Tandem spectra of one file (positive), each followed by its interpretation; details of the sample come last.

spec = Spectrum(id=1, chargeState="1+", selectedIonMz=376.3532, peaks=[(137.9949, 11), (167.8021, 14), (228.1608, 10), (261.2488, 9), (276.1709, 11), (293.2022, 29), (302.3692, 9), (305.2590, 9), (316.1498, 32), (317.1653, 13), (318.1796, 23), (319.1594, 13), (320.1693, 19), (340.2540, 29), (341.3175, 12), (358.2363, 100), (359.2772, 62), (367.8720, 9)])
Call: Precursor loses H2O + NH3 to 341.3175. No confident formula. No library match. Elutes at 49.5 min.

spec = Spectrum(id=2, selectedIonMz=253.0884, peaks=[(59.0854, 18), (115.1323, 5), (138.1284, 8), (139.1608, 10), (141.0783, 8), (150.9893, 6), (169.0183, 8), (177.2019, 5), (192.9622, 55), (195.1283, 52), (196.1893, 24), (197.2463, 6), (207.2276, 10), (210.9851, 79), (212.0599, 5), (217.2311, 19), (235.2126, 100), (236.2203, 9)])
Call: Low-mass fragments fit 59.0854 C4H11+. No confident formula. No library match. Elutes at 37.3 min.

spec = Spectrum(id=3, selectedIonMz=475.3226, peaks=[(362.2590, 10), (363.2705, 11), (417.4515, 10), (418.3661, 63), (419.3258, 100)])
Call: Best ion formula, uncertain: C29H46O3P+. What was isolated is the M+2 isotope of that ion. Elutes at 36.9 min.

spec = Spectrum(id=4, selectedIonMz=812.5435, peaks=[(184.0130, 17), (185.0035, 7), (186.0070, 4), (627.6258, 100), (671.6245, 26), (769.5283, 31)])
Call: Best ion formula, uncertain: C44H79NO10P+. A better scan would help confirm this. Much of the strong signal is not assigned to this ion. Elutes at 53.2 min.

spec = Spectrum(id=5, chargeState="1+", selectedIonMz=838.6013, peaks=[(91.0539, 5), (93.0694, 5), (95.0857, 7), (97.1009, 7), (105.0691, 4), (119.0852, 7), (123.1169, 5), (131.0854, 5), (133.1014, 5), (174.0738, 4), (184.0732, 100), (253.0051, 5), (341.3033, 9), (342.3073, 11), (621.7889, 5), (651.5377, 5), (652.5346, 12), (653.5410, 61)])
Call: Low-mass fragments fit 133.1014 C10H13+, 123.1169 C9H15+, 119.0852 C9H11+, 97.1009 C7H13+, 95.0857 C7H11+, 93.0694 C7H9+, 91.0539 C7H7+. No confident formula. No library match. Elutes at 49.9 min.

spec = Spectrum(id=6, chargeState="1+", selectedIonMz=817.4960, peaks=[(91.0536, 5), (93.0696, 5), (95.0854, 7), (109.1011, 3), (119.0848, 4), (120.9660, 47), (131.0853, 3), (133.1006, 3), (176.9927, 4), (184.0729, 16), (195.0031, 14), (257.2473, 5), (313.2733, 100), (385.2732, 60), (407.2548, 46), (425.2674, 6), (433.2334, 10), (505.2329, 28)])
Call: Best ion formula, uncertain: C44H75NaO10P+. Elutes at 41.1 min.
Assigned peaks: 91.0536 C7H7+; 93.0696 C7H9+; 95.0854 C7H11+; 119.0848 C9H11+; 184.0729 C9H12O4+•; 195.0031 C3H9NaO6P+; 257.2473 C16H33O2+; 313.2733 C19H37O3+; 385.2732 C25H37O3+

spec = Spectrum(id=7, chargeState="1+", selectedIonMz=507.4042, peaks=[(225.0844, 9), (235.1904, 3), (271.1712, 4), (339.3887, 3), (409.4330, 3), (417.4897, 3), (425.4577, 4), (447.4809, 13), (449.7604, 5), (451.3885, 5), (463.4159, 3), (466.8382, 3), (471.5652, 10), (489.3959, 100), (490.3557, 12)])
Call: Precursor loses H2O to 489.3959. Tentative formulas, best first: C31H55O5+ 0.60; C32H51N4O+ 0.12. The first would be C31H54O5 as [M+H]+. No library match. Elutes at 45.9 min.

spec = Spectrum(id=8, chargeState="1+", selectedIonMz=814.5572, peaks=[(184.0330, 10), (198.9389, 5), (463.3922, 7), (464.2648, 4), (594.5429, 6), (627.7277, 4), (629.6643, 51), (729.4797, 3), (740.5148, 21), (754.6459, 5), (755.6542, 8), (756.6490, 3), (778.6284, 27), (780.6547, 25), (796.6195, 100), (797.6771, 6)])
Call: Best ion formula, uncertain: C44H81NO10P+. Much of the strong signal is not assigned to this ion. Elutes at 42.6 min.

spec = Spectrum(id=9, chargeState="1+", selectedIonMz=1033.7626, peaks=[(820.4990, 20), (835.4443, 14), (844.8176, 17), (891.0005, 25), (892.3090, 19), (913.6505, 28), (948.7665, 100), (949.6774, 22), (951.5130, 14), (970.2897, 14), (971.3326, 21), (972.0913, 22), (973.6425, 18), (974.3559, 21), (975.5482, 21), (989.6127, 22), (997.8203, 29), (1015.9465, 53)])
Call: Best ion formula, uncertain: C59H105N2O12+. This ion alone may not settle the call. Much of the strong signal is not assigned to this ion. Elutes at 38.4 min.

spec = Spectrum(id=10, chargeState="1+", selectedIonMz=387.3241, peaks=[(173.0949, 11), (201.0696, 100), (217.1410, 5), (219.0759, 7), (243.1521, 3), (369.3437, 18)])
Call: Tentative formulas, best first: C26H43O2+ 0.25. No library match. Elutes at 40.8 min.

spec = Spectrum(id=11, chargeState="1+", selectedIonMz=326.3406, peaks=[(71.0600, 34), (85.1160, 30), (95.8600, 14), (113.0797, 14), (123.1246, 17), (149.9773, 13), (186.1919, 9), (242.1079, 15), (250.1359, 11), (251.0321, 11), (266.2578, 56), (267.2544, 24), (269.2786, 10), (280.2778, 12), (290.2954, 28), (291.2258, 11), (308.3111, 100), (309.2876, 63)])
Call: Low-mass fragments fit 71.0600 C3H7N2+. No confident formula. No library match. Elutes at 41.6 min.

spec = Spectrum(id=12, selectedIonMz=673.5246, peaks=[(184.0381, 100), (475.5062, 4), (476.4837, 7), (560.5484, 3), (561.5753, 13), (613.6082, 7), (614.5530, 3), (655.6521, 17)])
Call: Composition C37H74N2O6P+; not identified further. A better scan would help confirm this. Elutes at 37.7 min.

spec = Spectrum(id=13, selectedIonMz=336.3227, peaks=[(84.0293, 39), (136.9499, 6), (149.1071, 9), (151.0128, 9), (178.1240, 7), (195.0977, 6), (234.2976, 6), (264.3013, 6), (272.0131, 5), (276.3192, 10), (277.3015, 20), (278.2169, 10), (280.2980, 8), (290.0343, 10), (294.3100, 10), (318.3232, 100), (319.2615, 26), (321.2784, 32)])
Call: Best ion formula, uncertain: C20H43NNaO+. This ion alone may not settle the call. Much of the strong signal is not assigned to this ion. Elutes at 38.1 min.

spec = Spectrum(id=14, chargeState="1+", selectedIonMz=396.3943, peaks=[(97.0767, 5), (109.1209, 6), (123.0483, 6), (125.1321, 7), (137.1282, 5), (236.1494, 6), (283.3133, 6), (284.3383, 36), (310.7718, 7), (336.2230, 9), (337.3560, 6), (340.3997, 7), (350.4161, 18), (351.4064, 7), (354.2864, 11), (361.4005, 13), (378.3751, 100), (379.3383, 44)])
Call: Low-mass fragments fit 125.1321 C9H17+, 97.0767 C5H9N2+. No confident formula. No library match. Elutes at 37.4 min.

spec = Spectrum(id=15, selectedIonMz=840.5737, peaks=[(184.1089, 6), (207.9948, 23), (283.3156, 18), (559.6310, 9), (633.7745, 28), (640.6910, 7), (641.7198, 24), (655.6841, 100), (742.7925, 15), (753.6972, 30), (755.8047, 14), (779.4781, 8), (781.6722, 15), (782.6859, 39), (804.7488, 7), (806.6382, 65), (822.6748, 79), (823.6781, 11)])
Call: Best ion formula, uncertain: C46H83NO10P+. A better scan would help confirm this. Much of the strong signal is not assigned to this ion. Elutes at 36.7 min.

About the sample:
Organism or sample type: Homo sapiens
Instrument: LTQ Orbitrap Velos
Study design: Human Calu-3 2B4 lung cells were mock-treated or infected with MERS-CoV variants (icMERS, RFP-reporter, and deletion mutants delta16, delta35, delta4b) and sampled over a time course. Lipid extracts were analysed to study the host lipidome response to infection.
Treatment: MERS-CoV delta4b mutant infection
Method: lipidomics, positive mode
Time: 0 hours
Material: Calu-3 2B4 cells
Data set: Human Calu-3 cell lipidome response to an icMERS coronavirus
